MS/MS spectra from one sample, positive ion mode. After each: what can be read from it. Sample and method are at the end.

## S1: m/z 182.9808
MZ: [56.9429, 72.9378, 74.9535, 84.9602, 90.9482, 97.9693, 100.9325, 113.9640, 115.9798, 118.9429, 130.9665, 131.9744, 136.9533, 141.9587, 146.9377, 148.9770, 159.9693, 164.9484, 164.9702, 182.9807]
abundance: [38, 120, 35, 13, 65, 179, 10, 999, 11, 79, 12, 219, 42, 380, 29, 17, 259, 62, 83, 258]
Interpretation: Reads as inorganic or metal-containing ion. Retention 11.0 min.

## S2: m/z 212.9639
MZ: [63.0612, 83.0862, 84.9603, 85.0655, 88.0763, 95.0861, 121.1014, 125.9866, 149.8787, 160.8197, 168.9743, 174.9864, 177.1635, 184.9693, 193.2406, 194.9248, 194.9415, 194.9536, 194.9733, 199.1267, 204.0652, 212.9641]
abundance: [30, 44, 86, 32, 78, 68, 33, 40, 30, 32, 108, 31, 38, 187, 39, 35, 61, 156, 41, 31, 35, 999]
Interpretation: Reads as inorganic or metal-containing ion. Retention 11.2 min.

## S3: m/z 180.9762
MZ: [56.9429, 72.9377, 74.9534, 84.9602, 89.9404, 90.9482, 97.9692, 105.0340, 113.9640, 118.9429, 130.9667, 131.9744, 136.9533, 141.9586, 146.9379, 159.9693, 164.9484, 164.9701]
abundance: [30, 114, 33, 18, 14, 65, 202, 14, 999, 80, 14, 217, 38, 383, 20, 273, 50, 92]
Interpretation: Reads as inorganic or metal-containing ion. Retention 11.2 min.

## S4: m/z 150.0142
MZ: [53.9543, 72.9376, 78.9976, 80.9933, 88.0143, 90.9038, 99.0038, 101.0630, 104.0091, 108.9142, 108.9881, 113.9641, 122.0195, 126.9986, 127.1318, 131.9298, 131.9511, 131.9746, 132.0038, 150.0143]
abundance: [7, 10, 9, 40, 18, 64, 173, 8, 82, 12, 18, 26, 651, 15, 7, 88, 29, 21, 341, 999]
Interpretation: Mass differences fit H2O to 132.0038, CO to 122.0195, CH2O2 to 104.0091. No confident formula. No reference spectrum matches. Retention 11.1 min.

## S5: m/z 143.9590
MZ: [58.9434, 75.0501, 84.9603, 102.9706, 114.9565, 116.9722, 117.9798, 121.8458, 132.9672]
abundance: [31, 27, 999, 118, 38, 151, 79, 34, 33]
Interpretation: Reads as inorganic or metal-containing ion. Retention 11.3 min.

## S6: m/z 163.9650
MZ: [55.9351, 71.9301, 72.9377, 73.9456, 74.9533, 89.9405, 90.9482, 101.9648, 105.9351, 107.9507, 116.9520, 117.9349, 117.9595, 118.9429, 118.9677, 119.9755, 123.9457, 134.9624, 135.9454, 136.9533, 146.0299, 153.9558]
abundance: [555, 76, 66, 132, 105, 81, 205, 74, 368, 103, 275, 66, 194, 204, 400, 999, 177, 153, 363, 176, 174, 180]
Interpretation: Reads as inorganic or metal-containing ion. Retention 11.3 min.

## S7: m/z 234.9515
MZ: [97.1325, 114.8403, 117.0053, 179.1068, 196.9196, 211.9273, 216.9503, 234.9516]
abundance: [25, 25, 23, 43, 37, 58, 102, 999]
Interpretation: Reads as inorganic or metal-containing ion. Retention 11.3 min.

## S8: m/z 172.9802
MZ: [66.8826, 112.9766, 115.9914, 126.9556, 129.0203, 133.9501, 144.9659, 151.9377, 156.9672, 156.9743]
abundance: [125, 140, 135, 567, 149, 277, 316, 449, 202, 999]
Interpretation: Reads as inorganic or metal-containing ion. Retention 11.2 min.

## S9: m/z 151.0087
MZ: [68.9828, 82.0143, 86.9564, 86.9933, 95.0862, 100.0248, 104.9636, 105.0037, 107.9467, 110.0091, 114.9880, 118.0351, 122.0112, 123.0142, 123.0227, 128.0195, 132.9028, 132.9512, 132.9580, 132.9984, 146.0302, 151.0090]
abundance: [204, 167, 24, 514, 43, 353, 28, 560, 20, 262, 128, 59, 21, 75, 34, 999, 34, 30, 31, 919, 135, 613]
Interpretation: Reads as magnesium adduct ion (MgC3H6NO3Na+). Retention 11.3 min.

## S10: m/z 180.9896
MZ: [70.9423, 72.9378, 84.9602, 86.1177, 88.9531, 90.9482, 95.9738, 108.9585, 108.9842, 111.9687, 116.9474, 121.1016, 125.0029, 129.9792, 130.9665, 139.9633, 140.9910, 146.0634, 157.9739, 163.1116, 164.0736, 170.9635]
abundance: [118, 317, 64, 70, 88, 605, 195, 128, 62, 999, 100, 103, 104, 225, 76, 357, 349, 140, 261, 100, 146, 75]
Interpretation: Reads as inorganic or metal-containing ion. Retention 11.3 min.

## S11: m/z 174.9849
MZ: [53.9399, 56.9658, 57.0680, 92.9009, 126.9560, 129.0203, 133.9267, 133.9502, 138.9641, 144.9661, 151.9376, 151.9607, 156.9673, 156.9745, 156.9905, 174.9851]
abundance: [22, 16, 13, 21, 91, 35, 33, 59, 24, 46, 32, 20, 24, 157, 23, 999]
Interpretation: Reads as inorganic or metal-containing ion. Retention 11.1 min.

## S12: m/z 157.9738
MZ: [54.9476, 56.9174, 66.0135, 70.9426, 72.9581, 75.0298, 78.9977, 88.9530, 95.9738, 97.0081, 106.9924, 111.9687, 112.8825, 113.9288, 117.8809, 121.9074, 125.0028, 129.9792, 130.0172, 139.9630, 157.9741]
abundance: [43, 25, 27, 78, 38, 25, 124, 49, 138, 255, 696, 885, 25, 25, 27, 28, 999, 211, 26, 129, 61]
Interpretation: Mass differences fit H2O to 139.9630, CO to 129.9792, CH2O2 to 111.9687. No confident formula. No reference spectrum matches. Retention 11.3 min.

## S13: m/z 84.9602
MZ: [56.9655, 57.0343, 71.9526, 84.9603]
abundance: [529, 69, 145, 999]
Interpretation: Reads as inorganic or metal-containing ion. Retention 11.2 min.

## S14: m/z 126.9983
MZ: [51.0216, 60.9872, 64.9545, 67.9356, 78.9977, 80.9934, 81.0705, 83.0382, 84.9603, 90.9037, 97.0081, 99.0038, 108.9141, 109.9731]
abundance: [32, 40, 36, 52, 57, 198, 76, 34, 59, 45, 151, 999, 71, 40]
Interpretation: Mass differences fit CO to 99.0038, CH2O2 to 80.9934. No confident formula. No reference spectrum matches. Retention 11.2 min.

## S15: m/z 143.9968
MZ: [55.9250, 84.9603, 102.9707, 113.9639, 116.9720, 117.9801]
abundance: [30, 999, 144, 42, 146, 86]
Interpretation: Reads as inorganic or metal-containing ion. Retention 11.3 min.

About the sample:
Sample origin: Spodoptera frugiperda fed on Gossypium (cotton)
Mass spectrometer: Q Exactive
Preparation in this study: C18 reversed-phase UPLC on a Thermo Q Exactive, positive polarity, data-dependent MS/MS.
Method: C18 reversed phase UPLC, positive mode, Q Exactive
Material: larval faeces
Dataset: Massive Cotton pos gutcontent faeces
